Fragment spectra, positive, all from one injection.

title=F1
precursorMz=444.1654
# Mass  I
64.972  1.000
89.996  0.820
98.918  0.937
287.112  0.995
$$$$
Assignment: Tentative composition C23H26NO8+. tR 2.5 min. CE 23.

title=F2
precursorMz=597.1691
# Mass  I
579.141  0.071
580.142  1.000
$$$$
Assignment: Neutral losses: NH3 to 580.142. Candidate ion formulas, none certain: C27H30N2NaO12+, score 0.59; C33H29N2O7S+, score 0.31. Top candidate: [M+Na]+ of C27H30N2O12. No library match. tR 2.5 min. CE 23.

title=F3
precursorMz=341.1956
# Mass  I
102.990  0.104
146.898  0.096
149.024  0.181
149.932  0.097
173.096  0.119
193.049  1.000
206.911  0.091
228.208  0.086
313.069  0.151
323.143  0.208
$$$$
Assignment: Tentative composition C18H29O6+. Another ion of the same compound would help confirm this. tR 2.5 min. CE 23.

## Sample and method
Species: Homo sapiens
Mass spectrometer: Thermo Orbitrap Exploris 240
This injection: material: cultured fibroblast cells; treatment: mock infection; time: 48 hours post infection; strain: HFF-hTERT fibroblasts; sample source: Primary human fibroblast cells (HFF); infection status: Uninfected
Title: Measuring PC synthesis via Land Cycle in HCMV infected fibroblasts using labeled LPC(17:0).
